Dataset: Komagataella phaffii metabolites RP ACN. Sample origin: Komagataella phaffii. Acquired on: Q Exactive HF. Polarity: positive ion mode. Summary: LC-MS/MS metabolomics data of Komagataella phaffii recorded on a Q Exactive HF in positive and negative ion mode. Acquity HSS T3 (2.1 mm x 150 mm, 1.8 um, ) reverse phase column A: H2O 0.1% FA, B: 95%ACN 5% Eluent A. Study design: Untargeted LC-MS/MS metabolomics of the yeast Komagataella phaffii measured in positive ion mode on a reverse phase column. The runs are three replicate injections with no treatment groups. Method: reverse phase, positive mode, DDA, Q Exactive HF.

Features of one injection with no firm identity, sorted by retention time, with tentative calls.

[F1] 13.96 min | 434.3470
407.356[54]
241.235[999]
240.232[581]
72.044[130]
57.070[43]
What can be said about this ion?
Likely formula C23H47NO6 ([M+H]+, ion C23H48NO6+).

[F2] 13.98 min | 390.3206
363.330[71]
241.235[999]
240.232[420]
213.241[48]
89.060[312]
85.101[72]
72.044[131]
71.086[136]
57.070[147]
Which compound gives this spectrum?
Low-mass fragments fit 89.060 C4H9O2+, 85.101 C6H13+, 72.044 C3H6NO+, 71.086 C5H11+, 57.070 C4H9+. Commonly read as 89.060 (polyethylene glycol unit), though other structures fit. No confident formula. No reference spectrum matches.

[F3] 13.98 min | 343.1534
163.075[999] = C10H11O2+
105.033[827] = C7H5O+
Best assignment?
Tentatively Di(propylene glycol) dibenzoate, CC(COCC(C)OC(=O)c1ccccc1)OC(=O)c1ccccc1 (C20H22O5, [M+H]+). Class: Benzene and substituted derivatives.
Structure candidates for C20H22O5 [M+H]+, most likely first: Di(propylene glycol) dibenzoate, CC(COCC(C)OC(=O)c1ccccc1)OC(=O)c1ccccc1, p=60%; 2-(2-benzoyloxypropoxy)propyl benzoate, CC(COC(=O)c1ccccc1)OCC(C)OC(=O)c1ccccc1, p=11%; 3-(3-benzoyloxypropoxy)propyl benzoate, O=C(OCCCOCCCOC(=O)c1ccccc1)c1ccccc1, p=10%; 2-(1-benzoyloxypropan-2-yloxy)propyl benzoate, CC(COC(=O)c1ccccc1)OC(C)COC(=O)c1ccccc1, p=9%; something else, p=10%

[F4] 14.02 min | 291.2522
151.096[331] = C6H15O4+
133.086[199]
130.086[55]
107.070[58] = C4H11O3+
89.060[999]
85.101[276] = C6H13+
71.086[296] = C5H11+
57.070[256] = C4H9+
What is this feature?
[M+H]+ of C16H34O4; a weak lead is 2-[2-(2-decoxyethoxy)ethoxy]ethanol, CCCCCCCCCCOCCOCCOCCO or something close to it. Class: Organooxygen compounds.
Structure candidates for C16H34O4 [M+H]+, most likely first: 2-[2-(2-decoxyethoxy)ethoxy]ethanol, CCCCCCCCCCOCCOCCOCCO, p=54%; 2-[2-(2-decan-2-yloxyethoxy)ethoxy]ethanol, CCCCCCCCC(C)OCCOCCOCCO, p=4%; something else, p=42%

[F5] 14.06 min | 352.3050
335.278[474] = C18H39O5+ loss of NH3
321.181[61]
303.302[69]
303.284[139]
241.083[84]
213.853[70]
195.123[447] = C8H19O5+
177.112[63]
176.221[60]
151.096[84] = C6H15O4+
133.086[392]
130.086[64]
101.060[87] = C5H9O2+
92.104[61]
90.976[90]
89.060[999]
85.101[194] = C6H13+
83.085[78] = C6H11+
80.948[60]
71.086[269] = C5H11+
62.899[59]
57.070[215] = C4H9+
Which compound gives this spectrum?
[M+NH4]+ of C18H38O5; a weak lead is 2-[2-[2-(2-decoxyethoxy)ethoxy]ethoxy]ethanol, CCCCCCCCCCOCCOCCOCCOCCO or something close to it. Class: Organooxygen compounds.
Structure candidates for C18H38O5 [M+NH4]+, most likely first: 2-[2-[2-(2-decoxyethoxy)ethoxy]ethoxy]ethanol, CCCCCCCCCCOCCOCCOCCOCCO, p=59%; 2-[2-[2-[2-(8-methylnonoxy)ethoxy]ethoxy]ethoxy]ethanol, CC(C)CCCCCCCOCCOCCOCCOCCO, p=7%; something else, p=34%

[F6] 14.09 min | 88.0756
88.076[999] = C4H10NO+ (precursor)
73.075[15]
71.060[21]
71.049[17] = C4H7O+ loss of NH3
70.065[269] = C4H8N+ loss of H2O
60.081[118] = C3H10N+ loss of CO
59.990[25]
59.049[17] = C3H7O+ loss of CH3N
58.065[101] = C3H8N+ loss of CH2O
Best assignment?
Likely formula C4H9NO ([M+H]+, ion C4H10NO+). This scan alone may not settle the call.
Structure candidates for C4H9NO [M+H]+, most likely first: Morpholine, C1COCCN1, p=31%; 1,3-dimethylaziridin-2-ol, CC1C(O)N1C, p=11%; 1-ethylaziridin-2-ol, CCN1CC1O, p=8%; 2-(1-Aziridinyl)ethanol, OCCN1CC1, p=5%; something else, p=45%

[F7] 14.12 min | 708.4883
708.492[115] = C36H70NO12+ (precursor)
691.461[126] = C36H67O12+ loss of NH3
321.242[95] = C20H33O3+
277.216[366] = C18H29O2+
259.206[42] = C18H27O+
233.190[242] = C16H25O+
221.138[50] = C10H21O5+
177.112[237] = C8H17O4+
175.096[79] = C8H15O4+
165.091[77] = C10H13O2+
147.080[98] = C10H11O+
133.086[793] = C6H13O3+
131.070[107] = C6H11O3+
121.065[145] = C8H9O+
89.060[999] = C4H9O2+
87.044[260] = C4H7O2+
71.086[463] = C5H11+
57.070[245] = C4H9+
Which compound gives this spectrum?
Tentatively Octoxynol-11, CC(C)(C)CC(C)(C)c1ccc(OCCOCCOCCOCCOCCOCCOCCOCCOCCOCCOCCO)cc1 (C36H66O12, [M+NH4]+).
Structure candidates for C36H66O12 [M+NH4]+, most likely first: Octoxynol-11, CC(C)(C)CC(C)(C)c1ccc(OCCOCCOCCOCCOCCOCCOCCOCCOCCOCCOCCO)cc1, p=56%; CCCCCCCCc1ccc(OCCOCCOCCOCCOCCOCCOCCOCCOCCOCCOCCO)cc1, p=8%; something else, p=36%

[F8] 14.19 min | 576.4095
576.410[83] = C30H58NO9+ (precursor)
559.384[284] = C30H55O9+ loss of NH3
447.259[124] = C22H39O9+
321.242[80]
303.291[48]
277.216[430] = C18H29O2+
233.190[235] = C16H25O+
221.138[51] = C10H21O5+
209.117[70] = C12H17O3+
177.112[233] = C8H17O4+
165.091[193] = C10H13O2+
163.112[40] = C11H15O+
147.080[90] = C10H11O+
135.080[46] = C9H11O+
133.086[703] = C6H13O3+
131.070[51] = C6H11O3+
121.065[235] = C8H9O+
93.070[47] = C7H9+
89.060[999] = C4H9O2+
87.044[135] = C4H7O2+
71.085[466] = C5H11+
57.070[276] = C4H9+
Annotation?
Tentatively Anapoe-X-114, CC(C)(C)CC(C)(C)c1ccc(OCCOCCOCCOCCOCCOCCOCCOCCO)cc1 (C30H54O9, [M+NH4]+).
Structure candidates for C30H54O9 [M+NH4]+, most likely first: Anapoe-X-114, CC(C)(C)CC(C)(C)c1ccc(OCCOCCOCCOCCOCCOCCOCCOCCO)cc1, p=53%; CCCCCCCCc1ccc(OCCOCCOCCOCCOCCOCCOCCOCCO)cc1, p=11%; something else, p=36%
